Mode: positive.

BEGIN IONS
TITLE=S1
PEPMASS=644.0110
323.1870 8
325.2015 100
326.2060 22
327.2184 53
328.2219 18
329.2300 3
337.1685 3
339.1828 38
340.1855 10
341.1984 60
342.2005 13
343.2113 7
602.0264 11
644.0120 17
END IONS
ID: Reads as inorganic or metal-containing ion. A better scan would help confirm this. Eluted at 0.0 min.

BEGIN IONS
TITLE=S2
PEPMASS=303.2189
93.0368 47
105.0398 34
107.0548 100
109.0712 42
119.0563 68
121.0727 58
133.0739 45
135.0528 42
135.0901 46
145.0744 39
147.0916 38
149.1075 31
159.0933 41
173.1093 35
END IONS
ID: By mass alone: 149.1075 C9H13N2+. Eluted at 0.1 min.

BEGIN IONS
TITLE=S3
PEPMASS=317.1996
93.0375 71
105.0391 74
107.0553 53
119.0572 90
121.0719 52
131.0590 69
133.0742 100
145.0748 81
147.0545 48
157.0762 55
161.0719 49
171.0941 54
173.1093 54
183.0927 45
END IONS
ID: By mass alone: 157.0762 C10H9N2+. Eluted at 0.1 min.

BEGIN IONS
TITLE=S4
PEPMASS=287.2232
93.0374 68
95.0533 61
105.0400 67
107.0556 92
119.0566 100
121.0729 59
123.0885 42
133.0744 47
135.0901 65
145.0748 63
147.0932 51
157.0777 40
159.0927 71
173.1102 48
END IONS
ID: Unassigned. Eluted at 0.2 min.

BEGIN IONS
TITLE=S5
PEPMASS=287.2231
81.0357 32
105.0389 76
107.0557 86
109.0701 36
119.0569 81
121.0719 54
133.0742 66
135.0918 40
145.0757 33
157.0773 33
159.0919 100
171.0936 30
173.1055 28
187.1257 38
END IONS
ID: By mass alone: 145.0757 C9H9N2+, 135.0918 C8H11N2+. Eluted at 0.5 min.

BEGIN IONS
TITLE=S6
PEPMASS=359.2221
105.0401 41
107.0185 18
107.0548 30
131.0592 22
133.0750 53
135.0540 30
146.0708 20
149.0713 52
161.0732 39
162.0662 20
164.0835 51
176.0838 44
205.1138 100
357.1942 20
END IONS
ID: By mass alone: 146.0708 C8H8N3+. Eluted at 0.6 min.

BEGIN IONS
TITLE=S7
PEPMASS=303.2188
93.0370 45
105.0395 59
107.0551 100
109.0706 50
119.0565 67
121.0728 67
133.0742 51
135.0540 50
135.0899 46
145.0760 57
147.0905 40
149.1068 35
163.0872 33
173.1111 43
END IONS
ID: By mass alone: 149.1068 C9H13N2+, 145.0760 C9H9N2+. Eluted at 0.7 min.

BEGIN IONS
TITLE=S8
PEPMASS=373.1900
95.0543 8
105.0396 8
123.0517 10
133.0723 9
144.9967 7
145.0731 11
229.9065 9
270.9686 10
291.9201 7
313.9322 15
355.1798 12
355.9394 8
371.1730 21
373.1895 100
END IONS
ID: Neutral losses: H2O to 355.1798. Eluted at 0.8 min.

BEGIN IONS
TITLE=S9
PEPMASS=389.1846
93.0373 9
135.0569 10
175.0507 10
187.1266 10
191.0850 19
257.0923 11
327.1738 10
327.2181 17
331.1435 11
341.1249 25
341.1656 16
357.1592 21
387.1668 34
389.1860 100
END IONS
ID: No annotation. Eluted at 0.9 min.

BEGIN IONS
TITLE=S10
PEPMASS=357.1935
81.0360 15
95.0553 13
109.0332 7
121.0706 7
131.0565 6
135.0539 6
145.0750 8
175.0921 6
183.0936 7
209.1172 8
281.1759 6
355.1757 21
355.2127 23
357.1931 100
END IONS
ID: No annotation. Eluted at 0.9 min.

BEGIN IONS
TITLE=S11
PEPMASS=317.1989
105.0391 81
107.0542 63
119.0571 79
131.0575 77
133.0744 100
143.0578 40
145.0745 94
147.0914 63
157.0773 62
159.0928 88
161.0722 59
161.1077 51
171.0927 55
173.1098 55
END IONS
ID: By mass alone: 161.1077 C10H13N2+. Eluted at 1.0 min.

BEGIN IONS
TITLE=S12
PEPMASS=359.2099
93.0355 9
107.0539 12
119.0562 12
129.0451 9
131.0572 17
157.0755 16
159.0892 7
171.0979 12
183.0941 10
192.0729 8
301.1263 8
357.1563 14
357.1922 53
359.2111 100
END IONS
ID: By mass alone: 157.0755 C10H9N2+, 129.0451 C8H5N2+. Eluted at 1.1 min.

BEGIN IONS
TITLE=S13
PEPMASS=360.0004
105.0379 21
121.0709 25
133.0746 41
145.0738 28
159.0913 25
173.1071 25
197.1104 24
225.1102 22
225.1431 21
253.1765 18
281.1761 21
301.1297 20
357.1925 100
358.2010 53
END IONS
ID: No annotation. Eluted at 1.1 min.

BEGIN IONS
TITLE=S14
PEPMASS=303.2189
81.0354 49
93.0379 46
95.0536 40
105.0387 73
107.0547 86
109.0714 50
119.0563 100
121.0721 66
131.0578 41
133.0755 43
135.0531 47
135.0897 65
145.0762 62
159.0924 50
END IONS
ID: By mass alone: 145.0762 C9H9N2+, 133.0755 C8H9N2+. Eluted at 1.3 min.

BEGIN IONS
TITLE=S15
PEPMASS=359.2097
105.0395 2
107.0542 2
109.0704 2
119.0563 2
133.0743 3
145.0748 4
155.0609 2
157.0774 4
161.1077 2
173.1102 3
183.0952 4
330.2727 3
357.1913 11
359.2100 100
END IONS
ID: By mass alone: 161.1077 C10H13N2+, 155.0609 C10H7N2+. Eluted at 1.4 min.

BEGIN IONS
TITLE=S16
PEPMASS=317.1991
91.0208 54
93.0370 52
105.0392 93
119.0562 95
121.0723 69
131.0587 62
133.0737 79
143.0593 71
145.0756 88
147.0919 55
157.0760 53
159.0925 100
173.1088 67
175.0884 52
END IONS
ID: By mass alone: 157.0760 C10H9N2+, 145.0756 C9H9N2+. Eluted at 1.6 min.

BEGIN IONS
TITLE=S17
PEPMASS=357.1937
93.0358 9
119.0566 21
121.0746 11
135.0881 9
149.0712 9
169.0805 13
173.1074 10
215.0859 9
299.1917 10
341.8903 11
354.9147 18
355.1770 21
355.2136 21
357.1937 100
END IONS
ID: By mass alone: 173.1074 C11H13N2+. Eluted at 1.7 min.

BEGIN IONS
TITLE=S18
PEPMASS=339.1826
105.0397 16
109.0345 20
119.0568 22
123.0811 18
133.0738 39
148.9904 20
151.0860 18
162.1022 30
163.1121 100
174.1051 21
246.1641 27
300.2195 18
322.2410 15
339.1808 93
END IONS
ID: By mass alone: 163.1121 C11H15O+, 162.1022 C9H12N3+. Eluted at 1.9 min.

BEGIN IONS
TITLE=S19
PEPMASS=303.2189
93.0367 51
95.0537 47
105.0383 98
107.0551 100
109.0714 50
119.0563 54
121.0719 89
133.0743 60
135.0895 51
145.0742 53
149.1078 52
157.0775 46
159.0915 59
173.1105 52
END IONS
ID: By mass alone: 149.1078 C9H13N2+. Eluted at 2.0 min.

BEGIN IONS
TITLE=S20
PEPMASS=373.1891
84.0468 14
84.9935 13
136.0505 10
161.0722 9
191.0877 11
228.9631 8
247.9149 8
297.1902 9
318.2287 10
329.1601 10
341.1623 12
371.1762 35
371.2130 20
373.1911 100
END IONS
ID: Neutral losses: CH4O to 341.1623. Eluted at 2.1 min.

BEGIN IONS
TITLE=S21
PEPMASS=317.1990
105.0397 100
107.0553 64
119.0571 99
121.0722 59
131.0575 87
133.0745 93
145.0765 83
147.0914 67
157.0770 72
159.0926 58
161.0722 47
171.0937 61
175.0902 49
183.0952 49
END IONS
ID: By mass alone: 145.0765 C9H9N2+. Eluted at 2.2 min.

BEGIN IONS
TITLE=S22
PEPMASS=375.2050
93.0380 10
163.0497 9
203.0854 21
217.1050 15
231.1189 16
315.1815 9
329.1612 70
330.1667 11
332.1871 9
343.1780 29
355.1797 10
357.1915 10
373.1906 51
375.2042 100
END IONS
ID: Best ion formula, uncertain: C22H28N2NaO2+. Eluted at 2.3 min.

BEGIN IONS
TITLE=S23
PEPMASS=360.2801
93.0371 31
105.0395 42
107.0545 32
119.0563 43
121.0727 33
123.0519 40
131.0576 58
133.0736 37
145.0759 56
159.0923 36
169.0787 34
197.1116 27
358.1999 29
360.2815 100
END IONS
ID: By mass alone: 145.0759 C9H9N2+. Eluted at 2.3 min.

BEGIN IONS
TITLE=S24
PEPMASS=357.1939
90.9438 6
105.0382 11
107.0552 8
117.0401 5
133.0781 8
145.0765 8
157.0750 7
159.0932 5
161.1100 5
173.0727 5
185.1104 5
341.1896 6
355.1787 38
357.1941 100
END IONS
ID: Formula candidates: C17H30N2O4P+ (45% of fragment height). By mass alone: 145.0765 C9H9N2+. Eluted at 2.3 min.

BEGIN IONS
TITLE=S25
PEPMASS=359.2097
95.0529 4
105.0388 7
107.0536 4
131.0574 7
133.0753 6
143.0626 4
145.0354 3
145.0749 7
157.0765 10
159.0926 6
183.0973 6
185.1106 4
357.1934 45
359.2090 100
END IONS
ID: Formula candidates: C17H32N2O4P+ (46% of fragment height). By mass alone: 157.0765 C10H9N2+. Eluted at 2.5 min.

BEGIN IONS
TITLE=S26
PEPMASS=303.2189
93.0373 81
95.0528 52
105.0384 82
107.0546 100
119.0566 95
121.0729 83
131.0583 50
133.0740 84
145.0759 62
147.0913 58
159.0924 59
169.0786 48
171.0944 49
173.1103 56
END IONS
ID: By mass alone: 145.0759 C9H9N2+. Eluted at 2.6 min.

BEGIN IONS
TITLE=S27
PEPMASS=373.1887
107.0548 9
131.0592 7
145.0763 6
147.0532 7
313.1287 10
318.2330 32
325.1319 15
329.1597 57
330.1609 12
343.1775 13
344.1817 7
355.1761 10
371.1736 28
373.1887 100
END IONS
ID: Neutral losses: CH2O to 343.1775. By mass alone: 145.0763 C9H9N2+. Eluted at 2.6 min.

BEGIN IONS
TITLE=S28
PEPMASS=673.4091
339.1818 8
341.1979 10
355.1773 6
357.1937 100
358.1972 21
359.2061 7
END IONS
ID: Best ion formula, uncertain: C40H58NaO7+. This ion alone may not settle the call. Eluted at 2.8 min.

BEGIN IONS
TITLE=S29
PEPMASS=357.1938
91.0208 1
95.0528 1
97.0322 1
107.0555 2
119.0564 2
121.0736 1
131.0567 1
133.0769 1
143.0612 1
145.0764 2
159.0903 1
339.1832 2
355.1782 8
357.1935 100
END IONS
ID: Formula candidates: C17H30N2O4P+ (32% of fragment height). Neutral losses: H2O to 339.1832. By mass alone: 145.0764 C9H9N2+. Eluted at 2.8 min.

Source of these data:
Source: Sarcophyton glaucum
Acquired on: maXis
Extract: dichloromethane-methanol (1:1)
Setting: Short Drop-Off
Material: soft coral crude extract
Method: C18 reverse phase, ESI positive, maXis
Latitude and longitude as deposited: 7.27 N, 134.53 E
Strain: S. glaucum clade F
Data set: Sarcophyton coral samples from Palau
